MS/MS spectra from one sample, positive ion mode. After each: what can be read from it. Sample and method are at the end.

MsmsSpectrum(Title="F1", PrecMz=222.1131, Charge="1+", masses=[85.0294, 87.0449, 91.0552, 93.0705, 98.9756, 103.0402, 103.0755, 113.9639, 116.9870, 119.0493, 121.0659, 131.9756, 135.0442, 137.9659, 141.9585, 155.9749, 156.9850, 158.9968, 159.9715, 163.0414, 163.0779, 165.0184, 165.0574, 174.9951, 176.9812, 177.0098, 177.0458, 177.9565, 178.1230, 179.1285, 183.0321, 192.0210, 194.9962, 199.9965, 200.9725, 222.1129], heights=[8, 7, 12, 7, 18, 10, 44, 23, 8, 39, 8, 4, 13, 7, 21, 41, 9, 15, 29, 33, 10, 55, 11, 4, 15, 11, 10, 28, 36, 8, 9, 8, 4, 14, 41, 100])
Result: Best ion formula, uncertain: C12H16NO3+. Some main peaks are unassigned, so the spectrum may be mixed. Observed at 1.4 min.

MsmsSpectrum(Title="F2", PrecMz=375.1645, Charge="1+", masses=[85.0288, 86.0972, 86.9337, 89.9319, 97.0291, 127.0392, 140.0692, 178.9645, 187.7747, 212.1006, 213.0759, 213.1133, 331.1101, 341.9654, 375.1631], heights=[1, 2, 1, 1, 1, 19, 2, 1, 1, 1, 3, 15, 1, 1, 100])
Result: Small ions: 127.0392 C6H7O3+, 97.0291 C5H5O2+, 85.0288 C4H5O2+. Observed at 1.4 min.

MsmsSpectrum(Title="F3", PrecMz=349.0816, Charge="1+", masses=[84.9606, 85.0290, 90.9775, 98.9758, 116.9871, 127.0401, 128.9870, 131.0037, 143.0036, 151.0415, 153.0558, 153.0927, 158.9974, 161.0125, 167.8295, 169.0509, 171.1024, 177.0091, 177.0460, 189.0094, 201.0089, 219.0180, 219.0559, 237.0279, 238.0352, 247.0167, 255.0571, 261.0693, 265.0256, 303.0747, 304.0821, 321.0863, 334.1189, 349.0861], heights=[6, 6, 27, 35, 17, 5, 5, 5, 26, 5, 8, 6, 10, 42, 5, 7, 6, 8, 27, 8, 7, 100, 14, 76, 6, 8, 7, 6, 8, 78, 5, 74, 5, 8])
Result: Reads as metal adduct ion. Confidence 0.55. Observed at 1.4 min.

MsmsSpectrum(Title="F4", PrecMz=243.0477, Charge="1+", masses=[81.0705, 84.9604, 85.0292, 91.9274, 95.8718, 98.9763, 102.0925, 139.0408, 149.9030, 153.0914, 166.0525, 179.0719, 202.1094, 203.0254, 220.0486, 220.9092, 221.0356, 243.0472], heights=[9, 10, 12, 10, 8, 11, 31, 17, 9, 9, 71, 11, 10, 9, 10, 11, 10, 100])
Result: Best ion formula, uncertain: C8H12NaO7+. This ion alone may not settle the call. Some main peaks are unassigned, so the spectrum may be mixed. Observed at 1.4 min.

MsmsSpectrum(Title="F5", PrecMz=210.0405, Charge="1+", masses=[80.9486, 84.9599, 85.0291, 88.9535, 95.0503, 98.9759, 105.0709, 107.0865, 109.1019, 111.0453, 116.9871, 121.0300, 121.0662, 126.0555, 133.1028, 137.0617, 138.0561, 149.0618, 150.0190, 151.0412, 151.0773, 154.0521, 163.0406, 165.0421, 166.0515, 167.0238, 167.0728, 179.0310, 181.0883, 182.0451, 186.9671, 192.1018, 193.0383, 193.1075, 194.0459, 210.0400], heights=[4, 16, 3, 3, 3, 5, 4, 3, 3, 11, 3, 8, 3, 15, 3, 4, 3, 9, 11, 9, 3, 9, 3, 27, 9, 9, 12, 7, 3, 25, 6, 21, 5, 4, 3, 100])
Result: Ion formula C9H8NO5+; adduct and structure open. A better scan would help confirm this. Observed at 1.5 min.

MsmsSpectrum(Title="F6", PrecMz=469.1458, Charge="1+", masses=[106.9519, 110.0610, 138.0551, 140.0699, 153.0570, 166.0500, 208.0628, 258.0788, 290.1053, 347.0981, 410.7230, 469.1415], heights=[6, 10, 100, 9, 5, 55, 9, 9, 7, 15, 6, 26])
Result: Reads as metal adduct ion. Confidence 0.52. Observed at 1.5 min.

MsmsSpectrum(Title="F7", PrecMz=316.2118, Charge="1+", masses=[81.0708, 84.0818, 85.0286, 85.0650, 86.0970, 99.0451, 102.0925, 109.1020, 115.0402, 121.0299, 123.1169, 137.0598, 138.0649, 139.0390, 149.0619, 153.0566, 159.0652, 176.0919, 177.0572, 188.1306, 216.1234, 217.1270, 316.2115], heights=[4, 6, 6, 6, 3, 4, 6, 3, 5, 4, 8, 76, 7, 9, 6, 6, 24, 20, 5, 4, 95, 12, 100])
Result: Best ion formula, uncertain: C16H30NO5+. A better scan would help confirm this. Confidence 0.72. Observed at 1.5 min.
Assigned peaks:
84.0818: C5H10N+
85.0286: C4H5O2+
85.0650: C5H9O+
99.0451: C5H7O2+
123.1169: C9H15+ loss of C7H15NO5
137.0598: C8H9O2+ loss of C8H21NO3
139.0390: C7H7O3+ loss of C9H23NO2
159.0652: C7H11O4+ loss of C9H19NO
176.0919: C7H14NO4+ loss of C9H16O
216.1234: C10H18NO4+ loss of C6H12O
316.2115: C16H30NO5+ (precursor)

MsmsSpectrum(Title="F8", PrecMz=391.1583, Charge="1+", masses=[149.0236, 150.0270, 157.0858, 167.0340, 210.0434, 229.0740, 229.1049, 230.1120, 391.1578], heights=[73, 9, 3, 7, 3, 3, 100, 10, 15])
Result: Best ion formula, uncertain: C15H28NaO10+. Confidence 0.57. Observed at 1.5 min.
Assigned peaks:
149.0236: C8H5O3+
167.0340: C8H7O4+
229.1049: C9H18NaO5+ loss of C6H10O5
391.1578: C15H28NaO10+ (precursor)

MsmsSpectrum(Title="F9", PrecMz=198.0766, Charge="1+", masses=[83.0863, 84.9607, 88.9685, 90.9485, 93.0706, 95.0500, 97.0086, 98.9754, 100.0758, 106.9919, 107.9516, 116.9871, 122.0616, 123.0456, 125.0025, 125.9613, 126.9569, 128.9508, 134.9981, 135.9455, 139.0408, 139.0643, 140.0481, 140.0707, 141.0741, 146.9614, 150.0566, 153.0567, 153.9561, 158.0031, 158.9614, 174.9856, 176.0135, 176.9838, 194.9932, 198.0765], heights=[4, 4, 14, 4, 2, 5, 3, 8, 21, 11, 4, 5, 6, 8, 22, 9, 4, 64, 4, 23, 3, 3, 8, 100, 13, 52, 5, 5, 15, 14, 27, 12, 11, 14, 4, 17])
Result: Best ion formula, uncertain: C9H12NO4+. A better scan would help confirm this. Some main peaks are unassigned, so the spectrum may be mixed. Observed at 1.5 min.

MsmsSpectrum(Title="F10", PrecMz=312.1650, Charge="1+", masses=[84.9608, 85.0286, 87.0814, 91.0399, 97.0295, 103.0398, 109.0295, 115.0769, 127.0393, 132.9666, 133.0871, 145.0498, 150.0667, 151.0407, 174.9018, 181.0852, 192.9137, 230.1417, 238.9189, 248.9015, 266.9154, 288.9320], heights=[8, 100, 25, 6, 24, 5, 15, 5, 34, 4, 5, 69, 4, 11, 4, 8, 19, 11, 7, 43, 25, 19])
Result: C12H26NO8+; most likely C12H22O8 as [M+NH4]+. No structure assigned. Confidence 0.86. Observed at 1.5 min.
Assigned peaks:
85.0286: C4H5O2+
87.0814: C5H11O+
91.0399: C3H7O3+
97.0295: C5H5O2+
103.0398: C4H7O3+
109.0295: C6H5O2+
127.0393: C6H7O3+ loss of C6H19NO5
145.0498: C6H9O4+ loss of C6H17NO4
181.0852: C10H13O3+ loss of C2H13NO5

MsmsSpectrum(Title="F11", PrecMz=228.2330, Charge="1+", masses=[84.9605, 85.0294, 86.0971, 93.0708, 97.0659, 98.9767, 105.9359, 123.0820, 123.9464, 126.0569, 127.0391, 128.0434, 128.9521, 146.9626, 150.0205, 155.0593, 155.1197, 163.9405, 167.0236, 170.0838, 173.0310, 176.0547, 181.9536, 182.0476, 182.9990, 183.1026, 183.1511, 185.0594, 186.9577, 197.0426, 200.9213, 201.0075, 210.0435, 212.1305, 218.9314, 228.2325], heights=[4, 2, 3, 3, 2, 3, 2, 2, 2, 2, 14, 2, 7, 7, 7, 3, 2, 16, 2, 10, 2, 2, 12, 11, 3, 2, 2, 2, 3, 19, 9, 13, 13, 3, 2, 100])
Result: Best ion formula, uncertain: C14H30NO+. A better scan would help confirm this. Observed at 1.5 min.

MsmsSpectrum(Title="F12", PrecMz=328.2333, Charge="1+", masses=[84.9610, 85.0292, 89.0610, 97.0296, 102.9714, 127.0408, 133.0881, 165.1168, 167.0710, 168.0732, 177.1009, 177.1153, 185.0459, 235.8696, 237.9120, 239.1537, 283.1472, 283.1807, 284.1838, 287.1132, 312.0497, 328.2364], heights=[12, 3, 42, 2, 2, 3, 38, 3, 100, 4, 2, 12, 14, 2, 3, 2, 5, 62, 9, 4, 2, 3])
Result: Best ion formula, uncertain: C14H34NO7+. Confidence 0.58. Observed at 1.5 min.
Assigned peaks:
167.0710: C9H11O3+ loss of C5H23NO4
177.1153: C11H15NO+•
328.2364: C14H34NO7+ (precursor)

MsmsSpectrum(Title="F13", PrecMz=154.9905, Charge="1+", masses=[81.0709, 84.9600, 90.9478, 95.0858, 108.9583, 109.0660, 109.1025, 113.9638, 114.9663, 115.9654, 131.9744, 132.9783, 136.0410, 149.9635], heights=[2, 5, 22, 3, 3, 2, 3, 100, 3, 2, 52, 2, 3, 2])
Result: Reads as inorganic or metal-containing ion. Confidence 0.80. Observed at 1.6 min.

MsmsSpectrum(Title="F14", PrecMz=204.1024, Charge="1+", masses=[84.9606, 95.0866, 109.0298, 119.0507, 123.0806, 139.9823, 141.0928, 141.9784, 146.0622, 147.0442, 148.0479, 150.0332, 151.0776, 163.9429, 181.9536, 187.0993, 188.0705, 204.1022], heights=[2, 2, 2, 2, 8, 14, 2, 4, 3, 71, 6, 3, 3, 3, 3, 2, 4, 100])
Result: Best ion formula, uncertain: C12H14NO2+. Confidence 0.82. Observed at 1.6 min.
Assigned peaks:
123.0806: C8H11O+ loss of C4H3NO
147.0442: C9H7O2+ loss of C3H7N
188.0705: C11H10NO2+ loss of CH4
204.1022: C12H14NO2+ (precursor)

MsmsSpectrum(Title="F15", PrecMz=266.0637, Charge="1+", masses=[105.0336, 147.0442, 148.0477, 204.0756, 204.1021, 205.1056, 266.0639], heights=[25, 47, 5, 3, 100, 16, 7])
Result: Best ion formula, uncertain: C10H13NNaO6+. This ion alone may not settle the call. Some main peaks are unassigned, so the spectrum may be mixed. Observed at 1.6 min.

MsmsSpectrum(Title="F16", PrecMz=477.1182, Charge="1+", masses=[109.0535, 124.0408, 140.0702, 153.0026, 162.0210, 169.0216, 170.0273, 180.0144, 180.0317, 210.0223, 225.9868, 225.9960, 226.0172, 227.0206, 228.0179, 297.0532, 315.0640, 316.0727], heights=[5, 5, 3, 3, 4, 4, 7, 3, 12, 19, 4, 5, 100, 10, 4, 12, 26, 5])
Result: C18H25N2O11S+; most likely C18H24N2O11S as [M+H]+. No structure assigned. Confidence 0.74. Observed at 1.6 min.
Assigned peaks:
170.0273: C7H8NO2S+
210.0223: C9H8NO3S+
226.0172: C9H8NO4S+
228.0179: C5H10NO7S+
297.0532: C12H13N2O5S+ loss of C6H12O6
315.0640: C12H15N2O6S+ loss of C6H10O5

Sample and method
Organism or sample type: Zea mays
Mass spectrometer: Q-Exactive
Preparation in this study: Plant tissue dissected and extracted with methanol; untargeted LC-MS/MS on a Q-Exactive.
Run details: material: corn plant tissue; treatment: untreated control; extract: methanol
Study: Corn-Bacillus Interaction V
Repository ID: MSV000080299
